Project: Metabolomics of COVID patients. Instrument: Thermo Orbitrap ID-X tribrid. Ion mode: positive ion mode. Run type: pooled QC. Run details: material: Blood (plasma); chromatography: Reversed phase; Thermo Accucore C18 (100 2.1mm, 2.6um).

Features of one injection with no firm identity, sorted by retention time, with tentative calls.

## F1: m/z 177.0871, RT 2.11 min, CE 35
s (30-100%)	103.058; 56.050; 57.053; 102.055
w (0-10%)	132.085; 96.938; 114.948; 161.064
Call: Ion formula C6H13N2O4+; adduct and structure open. Much of the strong signal is not assigned to this ion.

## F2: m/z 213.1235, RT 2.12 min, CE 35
s (30-100%)	70.065 [C4H8N+]
m (10-30%)	116.071 [C5H10NO2+ loss of C5H7NO]
w (0-10%)	213.123 [C10H17N2O3+ precursor]
Call: [M+H]+ of C10H16N2O3; a weak lead is Pro-Pro, O=C(O)C1CCCN1C(=O)C1CCCN1 or something close to it. Likely class: Carboxylic acids and derivatives. Estimated probability 0.61.
Possible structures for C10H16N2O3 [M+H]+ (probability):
Pro-Pro, O=C(O)C1CCCN1C(=O)C1CCCN1 0.61
other 0.39

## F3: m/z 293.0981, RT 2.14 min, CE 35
s (30-100%)	132.066 [C5H10NO3+]; 160.061 [C6H10NO4+ from *CCN(CC(=O)O)CC(=O)O]; 162.065; 134.070; 86.060 [C4H8NO+]; 161.064
m (10-30%)	133.069; 74.060 [C3H8NO+]; 114.055 [C5H8NO2+]; 88.040 [C3H6NO2+]; 102.055 [C4H8NO2+]
w (0-10%)	60.045 [C2H6NO+]; 87.064; 116.060; 115.058; 90.044; 88.064; 249.098; 75.064
Call: Likely EDTA, O=C(O)CN(CCN(CC(=O)O)CC(=O)O)CC(=O)O (C10H16N2O8, [M+H]+). Likely class: Carboxylic acids and derivatives. Estimated probability 0.77.
Possible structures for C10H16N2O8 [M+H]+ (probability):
EDTA, O=C(O)CN(CCN(CC(=O)O)CC(=O)O)CC(=O)O 0.77
CC(N(CC(=O)O)CC(=O)O)N(CC(=O)O)CC(=O)O 0.03
other 0.20

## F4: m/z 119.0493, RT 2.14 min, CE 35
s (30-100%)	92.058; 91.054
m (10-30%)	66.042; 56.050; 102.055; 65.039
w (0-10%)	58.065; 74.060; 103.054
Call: Ion formula probably C8H7O+. Much of the strong signal is not assigned to this ion.

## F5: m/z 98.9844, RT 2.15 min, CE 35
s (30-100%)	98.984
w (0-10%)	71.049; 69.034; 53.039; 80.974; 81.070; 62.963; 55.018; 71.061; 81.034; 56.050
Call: Reads as inorganic or metal-containing ion. This scan alone may not settle the call. Estimated probability 0.76.

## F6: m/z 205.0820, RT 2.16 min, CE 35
s (30-100%)	72.081 [C4H10N+]; 130.050 [C5H8NO3+ loss of C2H5NO2]
m (10-30%)	56.050 [C3H6N+]; 116.071 [C5H10NO2+ loss of C2H3NO3]
w (0-10%)	149.023; 102.055 [C4H8NO2+]; 72.044 [C3H6NO+]; 70.065 [C4H8N+]; 85.028 [C4H5O2+]; 57.070; 132.065
Call: C7H13N2O5+; most likely C7H12N2O5 as [M+H]+. No structure assigned. Likely class: Carboxylic acids and derivatives. Estimated probability 0.73. The spectrum may be mixed.

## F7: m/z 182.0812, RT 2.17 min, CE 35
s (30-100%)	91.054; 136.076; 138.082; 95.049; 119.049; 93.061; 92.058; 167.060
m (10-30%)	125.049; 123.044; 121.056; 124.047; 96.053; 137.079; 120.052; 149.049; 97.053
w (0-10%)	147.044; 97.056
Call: Ion formula C9H12NO3+; adduct and structure open.

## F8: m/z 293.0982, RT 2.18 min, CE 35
s (30-100%)	132.066 [C5H10NO3+]; 160.061 [C6H10NO4+ from *CCN(CC(=O)O)CC(=O)O]; 162.065; 134.070; 86.060 [C4H8NO+]; 161.064
m (10-30%)	133.069; 74.060 [C3H8NO+]; 114.055 [C5H8NO2+]; 88.039 [C3H6NO2+]
w (0-10%)	102.055 [C4H8NO2+]; 60.044 [C2H6NO+]; 87.063; 116.059; 115.058; 88.064; 90.044; 103.058; 104.059
Call: Likely EDTA, O=C(O)CN(CCN(CC(=O)O)CC(=O)O)CC(=O)O (C10H16N2O8, [M+H]+). Likely class: Carboxylic acids and derivatives. Estimated probability 0.77.
Possible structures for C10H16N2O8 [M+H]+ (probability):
EDTA, O=C(O)CN(CCN(CC(=O)O)CC(=O)O)CC(=O)O 0.77
CC(N(CC(=O)O)CC(=O)O)N(CC(=O)O)CC(=O)O 0.03
other 0.20

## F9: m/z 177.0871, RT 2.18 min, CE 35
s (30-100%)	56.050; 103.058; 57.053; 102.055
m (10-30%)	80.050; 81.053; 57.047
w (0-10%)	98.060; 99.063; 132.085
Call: Likely Ethylenediaminediacetic acid, O=C(O)CNCCNCC(=O)O (C6H12N2O4, [M+H]+). Much of the strong signal is not assigned to this ion.

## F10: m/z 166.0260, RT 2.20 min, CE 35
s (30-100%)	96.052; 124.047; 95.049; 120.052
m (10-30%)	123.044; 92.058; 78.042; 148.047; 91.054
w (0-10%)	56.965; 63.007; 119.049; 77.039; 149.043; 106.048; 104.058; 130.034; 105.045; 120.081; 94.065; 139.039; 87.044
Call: Formula: undetermined. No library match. The spectrum may be mixed.

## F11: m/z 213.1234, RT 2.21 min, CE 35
s (30-100%)	70.065 [C4H8N+]
m (10-30%)	116.071 [C5H10NO2+ loss of C5H7NO]
w (0-10%)	213.123 [C10H17N2O3+ precursor]
Call: [M+H]+ of C10H16N2O3; a weak lead is Pro-Pro, O=C(O)C1CCCN1C(=O)C1CCCN1 or something close to it. Likely class: Carboxylic acids and derivatives. Estimated probability 0.51.
Possible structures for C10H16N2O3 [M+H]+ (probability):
Pro-Pro, O=C(O)C1CCCN1C(=O)C1CCCN1 0.39
other 0.61

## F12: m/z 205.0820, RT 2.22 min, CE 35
s (30-100%)	84.081 [C5H10N+]; 72.081 [C4H10N+]; 142.086; 130.050 [C5H8NO3+ loss of C2H5NO2]; 56.050 [C3H6N+]
m (10-30%)	70.065 [C4H8N+]; 116.071 [C5H10NO2+ loss of C2H3NO3]; 102.055 [C4H8NO2+]; 149.023; 159.113; 127.086 [C6H11N2O+ loss of CH2O4]
w (0-10%)	173.092; 72.044 [C3H6NO+]; 57.070 [C4H9+]; 82.065 [C5H8N+]; 100.076 [C5H10NO+]; 160.060 [C6H10NO4+ loss of CH3NO]; 85.028; 132.065; 73.028
Call: C7H13N2O5+; most likely C7H12N2O5 as [M+H]+. No structure assigned. Likely class: Carboxylic acids and derivatives. Estimated probability 0.78. The spectrum may be mixed.

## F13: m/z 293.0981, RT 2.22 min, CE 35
s (30-100%)	132.066 [C5H10NO3+]; 160.061 [C6H10NO4+ from *CCN(CC(=O)O)CC(=O)O]; 162.065; 134.070; 86.060 [C4H8NO+]; 161.064
m (10-30%)	133.069; 74.060 [C3H8NO+]; 114.055 [C5H8NO2+]; 88.039 [C3H6NO2+]
w (0-10%)	102.055 [C4H8NO2+]; 60.044 [C2H6NO+]; 277.148; 87.063; 231.142; 116.059; 115.058; 88.064; 86.097; 75.063; 259.137; 89.043; 249.098; 90.044
Call: Likely EDTA, O=C(O)CN(CCN(CC(=O)O)CC(=O)O)CC(=O)O (C10H16N2O8, [M+H]+). Likely class: Carboxylic acids and derivatives. Estimated probability 0.77.
Possible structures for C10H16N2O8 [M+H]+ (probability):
EDTA, O=C(O)CN(CCN(CC(=O)O)CC(=O)O)CC(=O)O 0.77
CC(N(CC(=O)O)CC(=O)O)N(CC(=O)O)CC(=O)O 0.03
other 0.20

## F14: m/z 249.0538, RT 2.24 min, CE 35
s (30-100%)	116.071 [C5H10NO2+]
m (10-30%)	100.022 [C4H6NS+]; 203.049 [C7H11N2O3S+ loss of CH2O2]; 132.066 [C5H10NO3+]; 70.065 [C4H8N+]; 116.016 [C4H6NOS+]; 160.060 [C6H10NO4+ loss of C2H3NOS]
w (0-10%)	146.027 [C5H8NO2S+]; 58.995 [C2H3S+]; 86.060 [C4H8NO+]; 88.039 [C3H6NO2+]; 56.050 [C3H6N+]; 114.055; 84.960; 88.076; 144.011; 74.060; 162.022
Call: Ion formula probably C8H13N2O5S+. Likely class: Carboxylic acids and derivatives. Estimated probability 0.69. The spectrum may be mixed.

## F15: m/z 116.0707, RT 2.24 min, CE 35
s (30-100%)	70.065 [C4H8N+ loss of CH2O2]
m (10-30%)	116.071 [C5H10NO2+ precursor]
Call: C5H10NO2+; most likely C5H9NO2 as [M+H]+. No structure assigned. Estimated probability 0.78.
Possible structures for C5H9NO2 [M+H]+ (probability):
2-imino-3-methylbutanoic acid, CC(C)C(=N)C(=O)O 0.12
Proline, O=C(O)C1CCCN1 0.08
2-aminopent-3-enoic acid, CC=CC(N)C(=O)O 0.04
other 0.76
